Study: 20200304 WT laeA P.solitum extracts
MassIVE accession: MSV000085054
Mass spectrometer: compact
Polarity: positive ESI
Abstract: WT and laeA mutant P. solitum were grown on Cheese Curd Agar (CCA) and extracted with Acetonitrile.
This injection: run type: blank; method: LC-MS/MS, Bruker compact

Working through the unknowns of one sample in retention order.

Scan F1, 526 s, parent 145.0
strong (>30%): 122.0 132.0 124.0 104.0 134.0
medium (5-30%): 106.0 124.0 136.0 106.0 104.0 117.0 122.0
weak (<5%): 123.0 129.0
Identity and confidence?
Likely inorganic or metal-containing ion. Confidence 0.80.

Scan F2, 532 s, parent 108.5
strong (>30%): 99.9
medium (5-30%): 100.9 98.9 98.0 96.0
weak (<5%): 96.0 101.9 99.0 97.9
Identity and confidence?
Likely inorganic or metal-containing ion. Confidence 0.80.

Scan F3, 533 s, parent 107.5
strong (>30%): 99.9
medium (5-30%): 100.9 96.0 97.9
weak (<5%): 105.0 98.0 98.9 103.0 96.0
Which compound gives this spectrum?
Likely inorganic or metal-containing ion. Confidence 0.80.

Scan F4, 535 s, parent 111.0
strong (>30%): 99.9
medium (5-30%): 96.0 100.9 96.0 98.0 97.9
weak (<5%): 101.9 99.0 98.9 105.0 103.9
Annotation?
Likely inorganic or metal-containing ion. Confidence 0.80.

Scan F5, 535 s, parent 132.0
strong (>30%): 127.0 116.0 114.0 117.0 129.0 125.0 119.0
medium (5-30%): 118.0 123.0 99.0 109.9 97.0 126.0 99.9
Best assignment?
Likely inorganic or metal-containing ion. Confidence 0.80.

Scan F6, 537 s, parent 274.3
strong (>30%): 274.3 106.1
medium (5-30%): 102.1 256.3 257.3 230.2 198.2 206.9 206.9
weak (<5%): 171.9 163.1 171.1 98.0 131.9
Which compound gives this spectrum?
Ion formula probably C16H36NO2+. Confidence 0.85.
Possible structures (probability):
- Palmitic acid, CCCCCCCCCCCCCCCC(=O)O as [M+NH4]+ (0.30)
- Lauryldiethanolamine, CCCCCCCCCCCCN(CCO)CCO as [M+H]+ (0.06)
- other (0.64)

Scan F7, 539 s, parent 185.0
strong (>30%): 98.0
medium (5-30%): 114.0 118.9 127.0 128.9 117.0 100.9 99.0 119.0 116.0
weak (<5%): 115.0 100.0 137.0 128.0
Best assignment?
Likely inorganic or metal-containing ion. Confidence 0.80.

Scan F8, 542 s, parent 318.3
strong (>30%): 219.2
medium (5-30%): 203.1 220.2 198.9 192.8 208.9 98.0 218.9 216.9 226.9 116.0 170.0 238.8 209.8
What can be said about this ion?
Ion formula probably C21H36NO+. Confidence 0.85.

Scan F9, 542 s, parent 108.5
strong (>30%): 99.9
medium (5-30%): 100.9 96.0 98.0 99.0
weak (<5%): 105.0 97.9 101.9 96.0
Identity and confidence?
Likely inorganic or metal-containing ion. Confidence 0.80.

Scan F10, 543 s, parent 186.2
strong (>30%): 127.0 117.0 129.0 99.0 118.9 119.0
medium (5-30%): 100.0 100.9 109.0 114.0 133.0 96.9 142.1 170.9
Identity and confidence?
Ion formula probably C12H28N+.

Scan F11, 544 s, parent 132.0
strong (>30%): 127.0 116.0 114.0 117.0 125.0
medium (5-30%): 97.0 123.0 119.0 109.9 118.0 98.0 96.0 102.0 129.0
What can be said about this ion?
Likely inorganic or metal-containing ion. Confidence 0.80.

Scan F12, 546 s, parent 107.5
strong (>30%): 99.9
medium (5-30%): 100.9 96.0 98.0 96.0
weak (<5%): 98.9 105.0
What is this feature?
Likely inorganic or metal-containing ion. Confidence 0.80.

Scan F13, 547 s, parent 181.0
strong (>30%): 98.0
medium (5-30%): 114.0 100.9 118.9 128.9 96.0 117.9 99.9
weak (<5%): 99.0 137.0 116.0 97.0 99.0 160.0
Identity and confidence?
Likely inorganic or metal-containing ion. Confidence 0.80.

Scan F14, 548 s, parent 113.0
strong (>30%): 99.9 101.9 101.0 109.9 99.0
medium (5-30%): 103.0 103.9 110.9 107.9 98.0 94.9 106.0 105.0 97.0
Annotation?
Likely inorganic or metal-containing ion. Confidence 0.80.

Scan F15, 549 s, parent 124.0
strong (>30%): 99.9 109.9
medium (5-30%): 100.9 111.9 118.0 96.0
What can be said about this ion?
Likely inorganic or metal-containing ion. Confidence 0.80.

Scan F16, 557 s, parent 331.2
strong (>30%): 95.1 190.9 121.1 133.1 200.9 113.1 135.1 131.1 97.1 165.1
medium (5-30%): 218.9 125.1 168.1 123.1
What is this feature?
Ion formula probably C18H35O5+. A better scan would help confirm this.

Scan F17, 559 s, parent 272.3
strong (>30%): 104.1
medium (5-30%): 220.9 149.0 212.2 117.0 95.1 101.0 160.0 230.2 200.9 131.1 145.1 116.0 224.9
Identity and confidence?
Ion formula probably C16H34NO2+.

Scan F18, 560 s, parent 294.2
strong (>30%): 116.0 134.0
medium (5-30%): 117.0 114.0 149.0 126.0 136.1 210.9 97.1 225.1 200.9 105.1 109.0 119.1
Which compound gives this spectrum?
Ion formula probably C16H33NNaO2+. Another ion of the same compound would help confirm this.

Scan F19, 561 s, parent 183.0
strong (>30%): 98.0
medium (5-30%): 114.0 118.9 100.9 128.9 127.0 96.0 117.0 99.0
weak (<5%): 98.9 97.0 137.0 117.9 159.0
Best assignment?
Likely inorganic or metal-containing ion. Confidence 0.80.

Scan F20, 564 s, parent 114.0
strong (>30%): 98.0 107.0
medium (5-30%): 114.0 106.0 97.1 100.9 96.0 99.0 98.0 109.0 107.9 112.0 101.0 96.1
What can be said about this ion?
Likely inorganic or metal-containing ion. A better scan would help confirm this. Confidence 0.50.

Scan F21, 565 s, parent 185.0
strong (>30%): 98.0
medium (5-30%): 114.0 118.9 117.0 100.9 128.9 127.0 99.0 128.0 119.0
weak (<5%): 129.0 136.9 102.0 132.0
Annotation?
Likely inorganic or metal-containing ion. Confidence 0.80.

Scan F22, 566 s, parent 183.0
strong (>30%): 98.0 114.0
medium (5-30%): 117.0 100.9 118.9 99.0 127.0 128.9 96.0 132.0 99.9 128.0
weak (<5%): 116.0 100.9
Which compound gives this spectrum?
Likely inorganic or metal-containing ion. Confidence 0.80.

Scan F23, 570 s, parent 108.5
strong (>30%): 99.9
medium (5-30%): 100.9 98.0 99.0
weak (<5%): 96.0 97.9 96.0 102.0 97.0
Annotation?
Likely inorganic or metal-containing ion. Confidence 0.80.

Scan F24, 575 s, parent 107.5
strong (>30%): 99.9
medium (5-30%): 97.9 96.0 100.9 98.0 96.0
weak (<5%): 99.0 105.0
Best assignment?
Likely inorganic or metal-containing ion. Confidence 0.80.

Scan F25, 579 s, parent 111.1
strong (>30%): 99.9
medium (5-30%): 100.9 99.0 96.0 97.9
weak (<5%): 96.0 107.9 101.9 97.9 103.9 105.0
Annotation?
Likely inorganic or metal-containing ion. Confidence 0.80.

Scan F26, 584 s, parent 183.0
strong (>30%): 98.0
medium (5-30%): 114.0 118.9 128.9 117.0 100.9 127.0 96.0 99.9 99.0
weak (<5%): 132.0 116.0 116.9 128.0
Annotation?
Likely inorganic or metal-containing ion. Confidence 0.80.

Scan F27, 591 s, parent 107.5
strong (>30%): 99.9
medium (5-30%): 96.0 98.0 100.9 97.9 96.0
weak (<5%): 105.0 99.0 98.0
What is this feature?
Likely inorganic or metal-containing ion. Confidence 0.80.

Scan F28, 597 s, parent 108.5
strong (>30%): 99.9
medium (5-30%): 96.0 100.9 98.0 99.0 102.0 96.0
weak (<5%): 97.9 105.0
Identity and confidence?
Likely inorganic or metal-containing ion. Confidence 0.80.

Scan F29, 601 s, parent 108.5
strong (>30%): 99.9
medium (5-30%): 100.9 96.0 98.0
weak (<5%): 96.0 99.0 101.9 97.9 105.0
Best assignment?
Likely inorganic or metal-containing ion. Confidence 0.80.
